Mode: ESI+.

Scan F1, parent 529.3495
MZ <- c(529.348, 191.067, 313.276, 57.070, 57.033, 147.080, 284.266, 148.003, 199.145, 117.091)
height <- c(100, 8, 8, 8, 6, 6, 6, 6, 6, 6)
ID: Tentative composition C30H50NaO6+. Observed at 8.1 min.

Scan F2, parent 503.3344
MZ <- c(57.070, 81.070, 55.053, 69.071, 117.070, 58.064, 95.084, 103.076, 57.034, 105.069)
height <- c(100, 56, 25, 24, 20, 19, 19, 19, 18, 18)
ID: Tentative composition C28H48NaO6+. Estimated probability 0.58. Observed at 8.0 min.
Peaks:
- 117.070 C9H9+
- 105.069 C8H9+
- 81.070 C6H9+
- 69.071 C5H9+
- 57.070 C4H9+
- 57.034 C3H5O+

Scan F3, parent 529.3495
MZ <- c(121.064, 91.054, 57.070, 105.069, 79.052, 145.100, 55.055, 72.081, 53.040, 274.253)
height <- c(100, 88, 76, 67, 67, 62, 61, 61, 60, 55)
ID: Tentative composition C30H50NaO6+. Observed at 8.1 min.

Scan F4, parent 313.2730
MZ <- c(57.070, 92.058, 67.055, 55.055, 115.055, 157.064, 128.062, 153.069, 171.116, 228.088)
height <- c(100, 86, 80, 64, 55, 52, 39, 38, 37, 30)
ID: Likely formula C19H36O3 ([M+H]+, ion C19H37O3+). Observed at 8.0 min.

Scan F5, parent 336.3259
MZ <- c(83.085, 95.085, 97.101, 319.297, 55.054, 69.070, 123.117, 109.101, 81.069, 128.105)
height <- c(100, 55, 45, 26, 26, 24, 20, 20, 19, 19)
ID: Tentative composition C22H42NO+. Estimated probability 0.84. Observed at 8.0 min.
Peaks:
- 123.117 C9H15+
- 109.101 C8H13+
- 97.101 C7H13+
- 95.085 C7H11+
- 83.085 C6H11+
- 69.070 C5H9+
- 55.054 C4H7+

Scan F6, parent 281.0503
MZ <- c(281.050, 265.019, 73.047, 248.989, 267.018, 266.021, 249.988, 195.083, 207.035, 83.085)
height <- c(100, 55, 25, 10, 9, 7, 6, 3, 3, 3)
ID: No formula scored well. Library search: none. Observed at 8.1 min.

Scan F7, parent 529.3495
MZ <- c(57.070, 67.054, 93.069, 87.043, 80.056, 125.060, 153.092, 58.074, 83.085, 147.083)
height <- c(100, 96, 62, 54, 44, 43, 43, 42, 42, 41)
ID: Tentative composition C30H50NaO6+. Estimated probability 0.58. Observed at 8.1 min.
Peaks:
- 153.092 C9H13O2+
- 125.060 C7H9O2+
- 87.043 C4H7O2+
- 83.085 C6H11+
- 67.054 C5H7+
- 57.070 C4H9+

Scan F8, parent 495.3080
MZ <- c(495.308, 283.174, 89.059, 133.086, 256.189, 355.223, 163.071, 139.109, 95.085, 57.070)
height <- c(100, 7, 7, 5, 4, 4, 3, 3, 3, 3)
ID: Tentative composition C29H44NaO5+. A better scan would help confirm this. Observed at 7.8 min.

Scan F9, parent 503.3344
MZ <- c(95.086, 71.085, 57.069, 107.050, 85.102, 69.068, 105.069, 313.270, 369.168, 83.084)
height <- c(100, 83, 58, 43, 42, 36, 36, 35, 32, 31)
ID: Tentative composition C28H48NaO6+. Estimated probability 0.69. Observed at 7.9 min.
Peaks:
- 107.050 C7H7O+
- 105.069 C8H9+
- 95.086 C7H11+
- 85.102 C6H13+
- 71.085 C5H11+
- 57.069 C4H9+

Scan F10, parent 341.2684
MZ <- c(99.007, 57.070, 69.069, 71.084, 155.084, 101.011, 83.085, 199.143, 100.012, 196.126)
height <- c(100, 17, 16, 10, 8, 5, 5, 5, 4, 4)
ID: Likely formula C20H36O4 ([M+H]+, ion C20H37O4+). Estimated probability 0.84. Observed at 8.2 min.
Peaks:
- 99.007 C4H3O3+
- 83.085 C6H11+
- 69.069 C5H9+
- 57.070 C4H9+

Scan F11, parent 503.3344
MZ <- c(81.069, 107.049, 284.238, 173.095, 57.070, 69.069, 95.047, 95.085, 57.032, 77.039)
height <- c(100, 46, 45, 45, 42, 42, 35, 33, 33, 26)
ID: Tentative composition C28H48NaO6+. Estimated probability 0.60. Observed at 7.9 min.
Peaks:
- 173.095 C12H13O+
- 107.049 C7H7O+
- 95.085 C7H11+
- 95.047 C4H8NaO+
- 81.069 C6H9+
- 77.039 C6H5+
- 69.069 C5H9+
- 57.070 C4H9+

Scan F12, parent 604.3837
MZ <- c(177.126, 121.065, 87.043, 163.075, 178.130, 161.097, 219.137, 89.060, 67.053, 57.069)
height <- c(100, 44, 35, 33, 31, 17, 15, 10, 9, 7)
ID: [M+NH4]+ of C34H50O8; best candidate, uncertain: Cc1cc(CCC(=O)OCCOCCOCCOC(=O)CCc2cc(C)c(O)c(C(C)(C)C)c2)cc(C(C)(C)C)c1O. Likely class: Benzene and substituted derivatives. Estimated probability 0.69. Observed at 8.1 min.
Peaks:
- 219.137 C14H19O2+
- 177.126 C12H17O+
- 163.075 C10H11O2+
- 161.097 C11H13O+
- 121.065 C8H9O+
- 87.043 C4H7O2+
- 57.069 C4H9+
Chance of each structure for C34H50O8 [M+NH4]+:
- Cc1cc(CCC(=O)OCCOCCOCCOC(=O)CCc2cc(C)c(O)c(C(C)(C)C)c2)cc(C(C)(C)C)c1O 0.69
- Cc1cc(CCC(=O)OCCOCCOCCOC(=O)CCc2cc(C)c(O)c(C(C)(C)C)c2)cc(CC(C)C)c1O 0.03
- not listed 0.28

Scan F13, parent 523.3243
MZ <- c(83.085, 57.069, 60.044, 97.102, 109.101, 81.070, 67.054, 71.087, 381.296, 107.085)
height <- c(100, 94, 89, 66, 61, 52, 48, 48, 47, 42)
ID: Tentative composition C27H48NaO8+. A better scan would help confirm this. Estimated probability 0.79. Observed at 8.0 min.
Peaks:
- 381.296 C21H42NaO4+ (loss of C6H6O4)
- 109.101 C8H13+
- 107.085 C8H11+
- 97.102 C7H13+
- 83.085 C6H11+
- 81.070 C6H9+
- 67.054 C5H7+
- 57.069 C4H9+

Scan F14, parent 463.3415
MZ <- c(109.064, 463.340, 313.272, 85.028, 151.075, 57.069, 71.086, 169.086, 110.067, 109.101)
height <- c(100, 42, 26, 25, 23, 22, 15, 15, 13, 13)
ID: Tentative composition C28H47O5+. A better scan would help confirm this. Estimated probability 0.74. Observed at 7.9 min.
Peaks:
- 463.340 C28H47O5+ precursor
- 313.272 C19H37O3+ (loss of C9H10O2)
- 169.086 C9H13O3+
- 151.075 C9H11O2+
- 109.101 C8H13+
- 109.064 C7H9O+
- 85.028 C4H5O2+
- 71.086 C5H11+
- 57.069 C4H9+

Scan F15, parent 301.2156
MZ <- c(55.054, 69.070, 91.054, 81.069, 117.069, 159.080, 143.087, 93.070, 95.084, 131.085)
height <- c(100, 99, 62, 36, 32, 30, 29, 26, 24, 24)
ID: Likely formula C20H28O2 ([M+H]+, ion C20H29O2+). Estimated probability 0.80. Observed at 7.8 min.
Peaks:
- 159.080 C11H11O+ (loss of C9H18O)
- 131.085 C10H11+ (loss of C10H18O2)
- 117.069 C9H9+ (loss of C11H20O2)
- 93.070 C7H9+
- 91.054 C7H7+
- 81.069 C6H9+
- 69.070 C5H9+
- 55.054 C4H7+

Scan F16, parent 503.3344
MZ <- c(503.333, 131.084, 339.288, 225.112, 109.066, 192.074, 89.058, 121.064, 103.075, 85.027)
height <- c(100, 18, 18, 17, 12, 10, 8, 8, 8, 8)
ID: Tentative composition C28H48NaO6+. A better scan would help confirm this. Estimated probability 0.72. Observed at 8.1 min.
Peaks:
- 503.333 C28H48NaO6+ precursor
- 225.112 C12H17O4+
- 121.064 C8H9O+
- 103.075 C5H11O2+
- 85.027 C2H6NaO2+

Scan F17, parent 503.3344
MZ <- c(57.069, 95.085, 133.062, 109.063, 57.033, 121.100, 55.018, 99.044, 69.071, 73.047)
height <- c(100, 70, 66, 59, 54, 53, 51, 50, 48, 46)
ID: Tentative composition C28H48NaO6+. A better scan would help confirm this. Estimated probability 0.72. Observed at 8.1 min.
Peaks:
- 133.062 C7H10NaO+
- 99.044 C5H7O2+
- 95.085 C7H11+
- 69.071 C5H9+
- 57.069 C4H9+
- 57.033 C3H5O+
- 55.018 C3H3O+

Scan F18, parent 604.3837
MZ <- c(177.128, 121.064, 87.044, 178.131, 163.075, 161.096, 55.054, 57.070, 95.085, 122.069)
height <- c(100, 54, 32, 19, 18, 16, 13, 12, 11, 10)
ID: [M+NH4]+ of C34H50O8; best candidate, uncertain: Cc1cc(CCC(=O)OCCOCCOCCOC(=O)CCc2cc(C)c(O)c(C(C)(C)C)c2)cc(C(C)(C)C)c1O. Estimated probability 0.68. Observed at 8.1 min.
Peaks:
- 177.128 C12H17O+
- 163.075 C10H11O2+
- 161.096 C11H13O+
- 121.064 C8H9O+
- 95.085 C7H11+
- 87.044 C4H7O2+
- 57.070 C4H9+
- 55.054 C4H7+
Chance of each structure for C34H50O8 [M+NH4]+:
- Cc1cc(CCC(=O)OCCOCCOCCOC(=O)CCc2cc(C)c(O)c(C(C)(C)C)c2)cc(C(C)(C)C)c1O 0.68
- Cc1cc(CCC(=O)OCCOCCOCCOC(=O)CCc2cc(C)c(O)c(C(C)(C)C)c2)cc(CC(C)C)c1O 0.03
- not listed 0.29

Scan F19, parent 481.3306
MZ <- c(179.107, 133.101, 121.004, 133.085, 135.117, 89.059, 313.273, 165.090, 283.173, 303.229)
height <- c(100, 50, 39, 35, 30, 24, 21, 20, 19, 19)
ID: Small ions: 135.117 C10H15+, 133.101 C10H13+, 89.059 C4H9O2+. Often a marker: 89.059 (polyethylene glycol unit); isomers are possible. No formula scored well. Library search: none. Observed at 8.1 min.

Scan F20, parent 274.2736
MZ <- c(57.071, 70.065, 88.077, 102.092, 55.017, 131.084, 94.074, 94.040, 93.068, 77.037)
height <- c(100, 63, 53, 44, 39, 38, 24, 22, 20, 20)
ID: Likely formula C16H35NO2 ([M+H]+, ion C16H36NO2+). Observed at 8.2 min.

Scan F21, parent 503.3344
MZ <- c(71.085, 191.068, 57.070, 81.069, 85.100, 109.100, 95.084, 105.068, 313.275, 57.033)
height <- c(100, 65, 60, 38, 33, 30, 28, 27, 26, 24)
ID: Tentative composition C28H48NaO6+. Estimated probability 0.60. Observed at 8.0 min.
Peaks:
- 313.275 C19H37O3+ (loss of C9H11NaO3)
- 191.068 C9H12NaO3+
- 109.100 C8H13+
- 85.100 C6H13+
- 81.069 C6H9+
- 71.085 C5H11+
- 57.070 C4H9+
- 57.033 C3H5O+

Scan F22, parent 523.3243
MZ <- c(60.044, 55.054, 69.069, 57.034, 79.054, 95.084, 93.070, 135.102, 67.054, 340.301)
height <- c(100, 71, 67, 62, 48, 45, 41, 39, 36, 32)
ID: Small ions: 135.102 C6H15O3+, 93.070 C7H9+, 79.054 C6H7+, 69.069 C5H9+, 67.054 C5H7+, 60.044 C2H6NO+, 57.034 C3H5O+, 55.054 C4H7+. No formula scored well. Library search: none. Observed at 8.0 min.

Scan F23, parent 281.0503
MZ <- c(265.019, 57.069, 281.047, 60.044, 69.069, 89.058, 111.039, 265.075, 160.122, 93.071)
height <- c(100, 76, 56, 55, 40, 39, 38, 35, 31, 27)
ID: Small ions: 93.071 C7H9+, 69.069 C5H9+, 60.044 C2H6NO+. No formula scored well. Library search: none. Observed at 8.1 min.

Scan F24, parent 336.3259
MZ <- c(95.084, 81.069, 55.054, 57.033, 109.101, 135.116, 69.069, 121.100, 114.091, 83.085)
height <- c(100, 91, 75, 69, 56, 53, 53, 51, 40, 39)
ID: Tentative composition C22H42NO+. A better scan would help confirm this. Observed at 8.1 min.

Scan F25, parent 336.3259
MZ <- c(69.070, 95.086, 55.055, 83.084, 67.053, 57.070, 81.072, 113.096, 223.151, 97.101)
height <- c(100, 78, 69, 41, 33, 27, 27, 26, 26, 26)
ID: Tentative composition C22H42NO+. A better scan would help confirm this. Estimated probability 0.85. Observed at 8.1 min.
Peaks:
- 113.096 C7H13O+
- 97.101 C7H13+
- 95.086 C7H11+
- 69.070 C5H9+
- 67.053 C5H7+
- 57.070 C4H9+
- 55.055 C4H7+

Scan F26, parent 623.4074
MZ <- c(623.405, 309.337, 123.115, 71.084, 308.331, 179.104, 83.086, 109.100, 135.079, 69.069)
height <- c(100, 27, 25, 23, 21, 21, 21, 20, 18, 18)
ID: Tentative composition C40H56NaO4+. Estimated probability 0.69. Observed at 7.8 min.
Peaks:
- 623.405 C40H56NaO4+ precursor
- 179.104 C9H16NaO2+
- 135.079 C7H12NaO+
- 83.086 C6H11+
Chance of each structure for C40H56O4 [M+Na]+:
- capsorubin, CC(C=CC=C(C)C=CC(=O)C1(C)CC(O)CC1(C)C)=CC=CC=C(C)C=CC=C(C)C=CC(=O)C1(C)CC(O)CC1(C)C 0.24
- not listed 0.76

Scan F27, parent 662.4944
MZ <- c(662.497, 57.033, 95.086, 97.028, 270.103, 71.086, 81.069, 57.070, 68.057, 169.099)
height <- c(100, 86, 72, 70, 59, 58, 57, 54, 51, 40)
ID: Small ions: 95.086 C7H11+, 81.069 C6H9+, 71.086 C5H11+, 57.070 C4H9+, 57.033 C3H5O+. No formula scored well. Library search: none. Observed at 7.8 min.

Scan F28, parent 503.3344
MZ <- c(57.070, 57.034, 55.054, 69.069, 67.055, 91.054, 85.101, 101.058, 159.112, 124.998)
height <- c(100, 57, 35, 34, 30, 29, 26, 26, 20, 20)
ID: Tentative composition C28H48NaO6+. A better scan would help confirm this. Estimated probability 0.72. Observed at 8.0 min.
Peaks:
- 91.054 C7H7+
- 85.101 C6H13+
- 69.069 C5H9+
- 67.055 C5H7+
- 57.070 C4H9+
- 57.034 C3H5O+
- 55.054 C4H7+

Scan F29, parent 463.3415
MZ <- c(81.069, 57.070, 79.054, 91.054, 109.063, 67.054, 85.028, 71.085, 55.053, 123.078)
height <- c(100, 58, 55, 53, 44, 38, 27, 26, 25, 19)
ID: Tentative composition C28H47O5+. Estimated probability 0.65. Observed at 8.0 min.
Peaks:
- 91.054 C7H7+
- 85.028 C4H5O2+
- 81.069 C6H9+
- 79.054 C6H7+
- 71.085 C5H11+
- 67.054 C5H7+
- 57.070 C4H9+

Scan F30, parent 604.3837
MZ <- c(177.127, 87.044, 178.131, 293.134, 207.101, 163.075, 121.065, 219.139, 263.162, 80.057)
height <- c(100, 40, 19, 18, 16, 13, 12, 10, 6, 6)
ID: Likely formula C34H50O8 ([M+NH4]+, ion C34H54NO8+). Estimated probability 0.92. Observed at 8.1 min.
Peaks:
- 219.139 C14H19O2+
- 207.101 C12H15O3+
- 177.127 C12H17O+
- 163.075 C10H11O2+
- 121.065 C8H9O+
- 87.044 C4H7O2+
Chance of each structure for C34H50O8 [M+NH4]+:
- Cc1cc(CCC(=O)OCCOCCOCCOC(=O)CCc2cc(C)c(O)c(C(C)(C)C)c2)cc(C(C)(C)C)c1O 0.30
- Cc1cc(O)c(C(C)(C)C)cc1CCC(=O)OCCOCCOCCOC(=O)CCc1cc(C(C)(C)C)c(O)cc1C 0.03
- CCCCc1cc(CCC(=O)OCCOCCOCCOC(=O)CCc2cc(C)c(O)c(CCCC)c2)cc(C)c1O 0.03
- not listed 0.64

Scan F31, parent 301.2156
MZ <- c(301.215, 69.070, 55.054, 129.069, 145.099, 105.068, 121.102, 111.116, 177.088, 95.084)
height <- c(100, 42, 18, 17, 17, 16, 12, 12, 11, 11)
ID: Ion formula C20H29O2+; adduct and structure open. Observed at 7.8 min.

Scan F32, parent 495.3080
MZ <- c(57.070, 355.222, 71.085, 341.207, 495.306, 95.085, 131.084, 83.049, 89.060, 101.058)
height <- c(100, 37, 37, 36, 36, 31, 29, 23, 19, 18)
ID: Tentative composition C29H44NaO5+. A better scan would help confirm this. Estimated probability 0.73. Observed at 7.8 min.
Peaks:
- 495.306 C29H44NaO5+ precursor
- 341.207 C20H30NaO3+ (loss of C9H14O2)
- 95.085 C7H11+
- 83.049 C5H7O+
- 71.085 C5H11+
- 57.070 C4H9+

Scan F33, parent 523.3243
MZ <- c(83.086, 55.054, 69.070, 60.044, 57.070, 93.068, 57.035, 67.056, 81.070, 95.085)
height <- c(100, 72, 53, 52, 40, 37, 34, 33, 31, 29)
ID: Tentative composition C27H48NaO8+. A better scan would help confirm this. Estimated probability 0.79. Observed at 8.0 min.
Peaks:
- 95.085 C7H11+
- 83.086 C6H11+
- 81.070 C6H9+
- 69.070 C5H9+
- 57.070 C4H9+
- 55.054 C4H7+

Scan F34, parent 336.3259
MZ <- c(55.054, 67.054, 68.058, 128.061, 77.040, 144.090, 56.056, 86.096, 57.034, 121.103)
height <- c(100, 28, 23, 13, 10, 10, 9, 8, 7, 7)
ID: Tentative composition C22H42NO+. Estimated probability 0.87. Observed at 8.1 min.
Peaks:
- 86.096 C5H12N+
- 67.054 C5H7+
- 57.034 C3H5O+
- 55.054 C4H7+

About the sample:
Sample origin: Tunicata
Mass spectrometer: 6545 Q-TOF LC/MS
Preparation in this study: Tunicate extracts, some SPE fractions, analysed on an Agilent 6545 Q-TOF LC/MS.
Method: Agilent 6545 Q-TOF LC/MS
Material: tunicate
Title: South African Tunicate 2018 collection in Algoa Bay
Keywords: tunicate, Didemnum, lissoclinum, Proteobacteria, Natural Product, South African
